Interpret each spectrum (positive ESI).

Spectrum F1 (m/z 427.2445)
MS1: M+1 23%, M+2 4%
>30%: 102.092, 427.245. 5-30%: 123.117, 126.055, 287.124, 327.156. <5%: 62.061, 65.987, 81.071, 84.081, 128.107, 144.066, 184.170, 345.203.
Small ions: 126.055 C6H8NO2+, 123.117 C9H15+, 102.092 C5H12NO+. Candidate ion formulas, none certain: C21H35N2O7+, score 0.73. If right, neutral C21H34N2O7, [M+H]+. tR 0.8 min. Collision energy 27.5.

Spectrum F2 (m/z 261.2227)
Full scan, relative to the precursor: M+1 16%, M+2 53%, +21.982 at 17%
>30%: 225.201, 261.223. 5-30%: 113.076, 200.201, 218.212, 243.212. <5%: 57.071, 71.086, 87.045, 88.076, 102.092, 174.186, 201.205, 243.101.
Neutral losses: H2O to 243.212. Best ion formula, uncertain: C18H29O+. May be an in-source fragment. tR 0.9 min. Collision energy 27.5.

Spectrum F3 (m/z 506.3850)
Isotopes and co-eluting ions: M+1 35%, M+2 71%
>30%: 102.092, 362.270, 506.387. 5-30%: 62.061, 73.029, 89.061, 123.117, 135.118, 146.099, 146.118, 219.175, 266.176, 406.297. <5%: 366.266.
Peaks explained: 362.270 C22H36NO3+, 146.118 C7H16NO2+, 102.092 C5H12NO+. Best ion formula, uncertain: C30H52NO5+. tR 1.1 min. Collision energy 27.5.

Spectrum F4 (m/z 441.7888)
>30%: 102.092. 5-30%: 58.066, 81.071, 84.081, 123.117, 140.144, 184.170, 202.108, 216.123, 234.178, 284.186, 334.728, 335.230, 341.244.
Likely multiply charged ion. Another ion of the same compound would help confirm this. The spectrum may be mixed. tR 0.9 min. Collision energy 27.5.

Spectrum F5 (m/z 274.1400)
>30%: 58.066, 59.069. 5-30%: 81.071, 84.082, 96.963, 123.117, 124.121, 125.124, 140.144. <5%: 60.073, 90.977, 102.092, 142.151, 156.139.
Small ions: 140.144 C9H18N+, 123.117 C9H15+. tR 0.8 min. Collision energy 27.5.

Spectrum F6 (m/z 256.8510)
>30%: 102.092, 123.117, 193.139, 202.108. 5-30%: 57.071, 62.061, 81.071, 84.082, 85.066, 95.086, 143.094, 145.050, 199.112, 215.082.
Likely multiply charged ion. Another ion of the same compound would help confirm this. The spectrum may be mixed. tR 1.1 min. Collision energy 27.5.

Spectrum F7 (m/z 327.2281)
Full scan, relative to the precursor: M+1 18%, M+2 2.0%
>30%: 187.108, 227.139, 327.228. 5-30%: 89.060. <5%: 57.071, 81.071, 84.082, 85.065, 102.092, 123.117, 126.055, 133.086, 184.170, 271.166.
Small ions: 133.086 C6H13O3+, 126.055 C6H8NO2+, 123.117 C9H15+, 102.092 C5H12NO+, 89.060 C4H9O2+. Possible markers: 89.060 (polyethylene glycol unit). Candidate ion formulas, none certain: C17H31N2O4+, score 0.85. tR 0.8 min. Collision energy 27.5.

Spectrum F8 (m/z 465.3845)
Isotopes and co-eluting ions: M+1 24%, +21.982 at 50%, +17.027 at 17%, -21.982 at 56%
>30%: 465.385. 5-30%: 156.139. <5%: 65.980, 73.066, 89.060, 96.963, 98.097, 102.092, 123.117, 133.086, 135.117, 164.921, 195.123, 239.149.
Small ions: 156.139 C9H18NO+, 135.117 C10H15+, 133.086 C6H13O3+, 123.117 C9H15+, 102.092 C5H12NO+, 98.097 C6H12N+, 89.060 C4H9O2+. Possible markers: 133.086 (polyethylene glycol unit), 89.060 (polyethylene glycol unit). tR 0.9 min. Collision energy 27.5.

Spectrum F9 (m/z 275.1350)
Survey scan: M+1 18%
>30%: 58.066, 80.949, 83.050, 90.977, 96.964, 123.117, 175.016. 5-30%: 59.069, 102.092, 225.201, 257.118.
Small ions: 123.117 C9H15+, 102.092 C5H12NO+. tR 0.8 min. Collision energy 27.5.

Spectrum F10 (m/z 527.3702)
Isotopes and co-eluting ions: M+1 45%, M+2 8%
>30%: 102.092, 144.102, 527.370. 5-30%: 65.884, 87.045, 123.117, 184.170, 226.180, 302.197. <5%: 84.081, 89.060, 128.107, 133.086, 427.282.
Ion C28H51N2O7+, likely [M+H]+ of C28H50N2O7; structure open. tR 0.9 min. Collision energy 27.5.
Structure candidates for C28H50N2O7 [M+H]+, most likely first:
CC(=O)OCCN1C(C)(C)CC(OC(=O)CCC(=O)OC2CC(C)(C)N(CCO)C(C)(C)C2)CC1(C)C (in silico), p=0.13
not listed, p=0.87

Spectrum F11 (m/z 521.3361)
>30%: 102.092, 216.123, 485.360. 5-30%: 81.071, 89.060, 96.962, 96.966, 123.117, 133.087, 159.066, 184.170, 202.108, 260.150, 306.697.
Best ion formula, uncertain: C22H50NO12+. The selected precursor is its M+1 isotope peak. tR 0.8 min. Collision energy 27.5.

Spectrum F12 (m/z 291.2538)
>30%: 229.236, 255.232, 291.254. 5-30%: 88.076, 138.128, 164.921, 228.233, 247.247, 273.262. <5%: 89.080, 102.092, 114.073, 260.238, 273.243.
Neutral losses: 2 H2O to 255.232. Small ions: 138.128 C9H16N+, 88.076 C4H10NO+. The spectrum may be mixed. tR 1.0 min. Collision energy 27.5.

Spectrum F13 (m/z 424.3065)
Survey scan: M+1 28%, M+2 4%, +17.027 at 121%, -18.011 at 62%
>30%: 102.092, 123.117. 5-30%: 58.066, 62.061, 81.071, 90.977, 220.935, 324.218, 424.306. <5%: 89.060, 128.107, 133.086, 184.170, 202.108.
Ion C24H42NO5+, likely [M+H]+ of C24H41NO5; structure open. tR 1.0 min. Collision energy 27.5.

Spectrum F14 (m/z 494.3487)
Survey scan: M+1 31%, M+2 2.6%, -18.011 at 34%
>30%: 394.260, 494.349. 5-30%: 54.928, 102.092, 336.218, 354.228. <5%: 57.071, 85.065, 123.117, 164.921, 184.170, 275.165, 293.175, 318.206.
Assigned ions: 394.260 C22H36NO5+, 354.228 C19H32NO5+, 336.218 C19H30NO4+, 184.170 C11H22NO+, 123.117 C9H15+, 102.092 C5H12NO+. Best ion formula, uncertain: C28H48NO6+. tR 1.0 min. Collision energy 27.5.

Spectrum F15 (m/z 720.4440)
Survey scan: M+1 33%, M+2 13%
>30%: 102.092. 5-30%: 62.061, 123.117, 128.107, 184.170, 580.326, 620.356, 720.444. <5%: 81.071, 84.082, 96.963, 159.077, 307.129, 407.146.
Small ions: 128.107 C7H14NO+, 123.117 C9H15+, 102.092 C5H12NO+. tR 1.0 min. Collision energy 27.5.

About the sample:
Source: Homo sapiens
MS platform: Thermo Q Exactive Orbitrap
Extract: acetonitrile phase (polar lipids)
Material: adipose tissue
Clinical group: healthy
Run details: chromatography: Reversed phase; Thermo Accucore C18 (150 x 2.1mm,2.6um); sample source: Gluteal WAT; extraction phase: ACN
Title: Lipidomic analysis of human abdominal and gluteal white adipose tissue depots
